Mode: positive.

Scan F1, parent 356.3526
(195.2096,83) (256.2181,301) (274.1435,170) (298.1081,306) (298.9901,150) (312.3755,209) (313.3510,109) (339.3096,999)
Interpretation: The ion is C22H46NO2+. It comes off at 1840 s.

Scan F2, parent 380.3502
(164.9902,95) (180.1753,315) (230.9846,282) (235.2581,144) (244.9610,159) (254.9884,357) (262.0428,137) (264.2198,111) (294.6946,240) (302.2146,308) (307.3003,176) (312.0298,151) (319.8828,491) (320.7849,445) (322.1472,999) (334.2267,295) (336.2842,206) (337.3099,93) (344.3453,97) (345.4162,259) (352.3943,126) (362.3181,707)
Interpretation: Ion formula probably C22H47NNaO2+. Another ion of the same compound would help confirm this. Much of the strong signal is not assigned to this ion. It comes off at 1841 s.

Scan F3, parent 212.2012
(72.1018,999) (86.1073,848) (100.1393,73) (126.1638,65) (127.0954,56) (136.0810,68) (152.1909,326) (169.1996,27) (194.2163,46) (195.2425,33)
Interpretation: The ion is C13H26NO+. A better scan would help confirm this. Much of the strong signal is not assigned to this ion. It comes off at 1845 s.

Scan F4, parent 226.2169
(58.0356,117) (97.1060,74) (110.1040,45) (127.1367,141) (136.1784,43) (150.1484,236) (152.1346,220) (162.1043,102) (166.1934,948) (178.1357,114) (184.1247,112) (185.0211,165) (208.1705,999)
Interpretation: Ion formula probably C14H28NO+. A better scan would help confirm this. Much of the strong signal is not assigned to this ion. It comes off at 1852 s.

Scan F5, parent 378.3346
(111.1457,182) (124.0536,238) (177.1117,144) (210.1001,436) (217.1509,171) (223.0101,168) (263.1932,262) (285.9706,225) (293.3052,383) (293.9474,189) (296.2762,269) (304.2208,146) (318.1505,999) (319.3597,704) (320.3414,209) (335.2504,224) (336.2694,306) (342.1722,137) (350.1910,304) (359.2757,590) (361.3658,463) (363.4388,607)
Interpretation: Ion formula probably C22H45NNaO2+. Another ion of the same compound would help confirm this. Much of the strong signal is not assigned to this ion. It comes off at 1857 s.

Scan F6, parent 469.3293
(171.0619,35) (283.2065,22) (327.3629,33) (329.2462,999)[C20H34NaO2+ (C8H12O2 lost)] (387.2556,230) (395.2871,36) (400.9099,26) (409.1983,42) (410.2110,29) (411.3183,146) (452.5298,21)
Interpretation: Likely formula C28H46O4 ([M+Na]+, ion C28H46NaO4+). Class: Benzene and substituted derivatives. A better scan would help confirm this. It comes off at 1857 s.

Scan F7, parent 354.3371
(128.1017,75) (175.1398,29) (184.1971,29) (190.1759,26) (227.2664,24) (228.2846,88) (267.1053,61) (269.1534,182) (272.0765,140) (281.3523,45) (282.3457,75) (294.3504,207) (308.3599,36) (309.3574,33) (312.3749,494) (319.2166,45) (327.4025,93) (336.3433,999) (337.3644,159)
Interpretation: Ion formula probably C22H44NO2+. Much of the strong signal is not assigned to this ion. It comes off at 1858 s.

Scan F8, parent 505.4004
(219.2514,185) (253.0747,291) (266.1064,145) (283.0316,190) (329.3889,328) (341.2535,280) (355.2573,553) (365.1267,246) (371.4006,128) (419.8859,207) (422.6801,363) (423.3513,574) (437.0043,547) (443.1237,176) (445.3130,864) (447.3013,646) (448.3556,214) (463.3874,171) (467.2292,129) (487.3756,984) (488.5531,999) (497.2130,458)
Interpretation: Ion formula probably C30H53N2O4+. A better scan would help confirm this. Much of the strong signal is not assigned to this ion. It comes off at 1874 s.

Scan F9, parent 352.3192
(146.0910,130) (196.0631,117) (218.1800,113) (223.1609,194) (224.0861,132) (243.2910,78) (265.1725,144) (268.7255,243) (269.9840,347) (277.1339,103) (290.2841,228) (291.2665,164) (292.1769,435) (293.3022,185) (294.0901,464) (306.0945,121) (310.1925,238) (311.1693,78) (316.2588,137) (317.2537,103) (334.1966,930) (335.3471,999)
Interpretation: Ion formula probably C20H43NNaO2+. Another ion of the same compound would help confirm this. Much of the strong signal is not assigned to this ion. It comes off at 1880 s.

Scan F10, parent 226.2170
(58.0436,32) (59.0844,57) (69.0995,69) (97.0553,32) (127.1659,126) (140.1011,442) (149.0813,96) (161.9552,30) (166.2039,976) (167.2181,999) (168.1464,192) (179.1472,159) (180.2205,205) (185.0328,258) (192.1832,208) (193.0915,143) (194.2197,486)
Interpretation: Ion formula probably C14H28NO+. A better scan would help confirm this. Much of the strong signal is not assigned to this ion. It comes off at 1881 s.

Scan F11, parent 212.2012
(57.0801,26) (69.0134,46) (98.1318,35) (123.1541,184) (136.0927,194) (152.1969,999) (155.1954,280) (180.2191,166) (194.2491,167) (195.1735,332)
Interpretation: Ion formula probably C13H26NO+. Much of the strong signal is not assigned to this ion. It comes off at 1882 s.

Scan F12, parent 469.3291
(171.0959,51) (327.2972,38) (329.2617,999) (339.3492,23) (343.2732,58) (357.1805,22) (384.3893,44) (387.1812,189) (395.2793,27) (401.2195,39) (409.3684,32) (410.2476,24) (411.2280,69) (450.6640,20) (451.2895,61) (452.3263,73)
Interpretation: Ion formula probably C28H46NaO4+. A better scan would help confirm this. Much of the strong signal is not assigned to this ion. It comes off at 1885 s.

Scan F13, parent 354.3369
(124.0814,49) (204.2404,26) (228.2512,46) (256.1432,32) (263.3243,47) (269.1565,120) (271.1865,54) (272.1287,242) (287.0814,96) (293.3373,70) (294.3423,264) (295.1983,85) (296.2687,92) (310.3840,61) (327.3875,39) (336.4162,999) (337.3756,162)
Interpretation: Ion formula probably C22H44NO2+. Much of the strong signal is not assigned to this ion. It comes off at 1886 s.

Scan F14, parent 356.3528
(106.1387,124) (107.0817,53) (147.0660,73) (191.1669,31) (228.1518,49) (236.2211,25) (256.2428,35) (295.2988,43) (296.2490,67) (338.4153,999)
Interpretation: The ion is C22H46NO2+. Much of the strong signal is not assigned to this ion. It comes off at 1887 s.

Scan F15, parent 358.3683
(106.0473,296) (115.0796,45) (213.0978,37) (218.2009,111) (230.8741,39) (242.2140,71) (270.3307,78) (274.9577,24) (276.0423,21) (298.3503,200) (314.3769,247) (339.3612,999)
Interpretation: Ion formula probably C22H48NO2+. It comes off at 1889 s.

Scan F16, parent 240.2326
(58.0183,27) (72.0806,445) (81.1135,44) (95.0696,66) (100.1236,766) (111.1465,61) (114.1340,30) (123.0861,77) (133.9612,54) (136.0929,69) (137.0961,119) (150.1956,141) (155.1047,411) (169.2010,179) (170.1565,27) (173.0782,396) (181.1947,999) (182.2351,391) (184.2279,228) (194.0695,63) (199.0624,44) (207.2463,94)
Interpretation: Ion formula probably C15H30NO+. It comes off at 1891 s.

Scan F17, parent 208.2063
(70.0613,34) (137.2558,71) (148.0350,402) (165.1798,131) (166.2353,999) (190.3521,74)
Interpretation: Ion formula probably C14H26N+. Much of the strong signal is not assigned to this ion. It comes off at 1892 s.

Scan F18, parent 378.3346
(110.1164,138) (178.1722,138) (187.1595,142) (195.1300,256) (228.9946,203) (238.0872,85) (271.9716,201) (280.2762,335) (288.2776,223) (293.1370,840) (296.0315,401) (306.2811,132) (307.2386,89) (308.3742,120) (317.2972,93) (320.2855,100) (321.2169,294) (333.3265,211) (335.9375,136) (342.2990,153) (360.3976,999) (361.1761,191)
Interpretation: The ion is C22H45NNaO2+. Another ion of the same compound would help confirm this. Much of the strong signal is not assigned to this ion. It comes off at 1894 s.

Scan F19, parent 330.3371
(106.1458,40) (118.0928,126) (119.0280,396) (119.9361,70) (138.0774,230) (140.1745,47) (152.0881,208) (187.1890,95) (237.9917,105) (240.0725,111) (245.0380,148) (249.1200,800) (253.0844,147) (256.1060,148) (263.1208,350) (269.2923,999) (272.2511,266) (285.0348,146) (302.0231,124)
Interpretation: The ion is C20H44NO2+. Much of the strong signal is not assigned to this ion. It comes off at 1897 s.

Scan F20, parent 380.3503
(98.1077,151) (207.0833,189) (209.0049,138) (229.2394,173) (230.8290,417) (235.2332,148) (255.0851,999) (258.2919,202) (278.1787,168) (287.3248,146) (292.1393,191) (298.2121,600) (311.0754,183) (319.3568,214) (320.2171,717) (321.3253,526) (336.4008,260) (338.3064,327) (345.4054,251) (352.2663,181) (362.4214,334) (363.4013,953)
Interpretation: Ion formula probably C22H47NNaO2+. Another ion of the same compound would help confirm this. Much of the strong signal is not assigned to this ion. It comes off at 1897 s.

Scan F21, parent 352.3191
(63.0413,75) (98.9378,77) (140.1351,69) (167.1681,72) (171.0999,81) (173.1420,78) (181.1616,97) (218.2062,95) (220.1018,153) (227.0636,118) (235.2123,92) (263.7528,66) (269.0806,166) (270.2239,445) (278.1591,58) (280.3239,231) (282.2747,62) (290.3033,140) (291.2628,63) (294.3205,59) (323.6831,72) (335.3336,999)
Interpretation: Ion formula probably C20H43NNaO2+. Another ion of the same compound would help confirm this. Much of the strong signal is not assigned to this ion. It comes off at 1918 s.

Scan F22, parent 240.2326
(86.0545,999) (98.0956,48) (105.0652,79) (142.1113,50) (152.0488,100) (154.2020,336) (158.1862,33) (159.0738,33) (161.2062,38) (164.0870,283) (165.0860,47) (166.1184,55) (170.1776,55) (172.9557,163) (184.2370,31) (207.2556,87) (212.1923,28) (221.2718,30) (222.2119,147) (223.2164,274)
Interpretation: Ion formula probably C15H30NO+. A better scan would help confirm this. Much of the strong signal is not assigned to this ion. It comes off at 1919 s.

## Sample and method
Species: Homo sapiens
Acquired on: LTQ Orbitrap Velos
Study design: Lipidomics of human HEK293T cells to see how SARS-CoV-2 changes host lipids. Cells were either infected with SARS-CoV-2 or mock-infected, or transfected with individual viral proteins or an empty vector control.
Run details: treatment: viral protein N plasmid; strain: HEK293T; material: cells; time: 48 h
Title: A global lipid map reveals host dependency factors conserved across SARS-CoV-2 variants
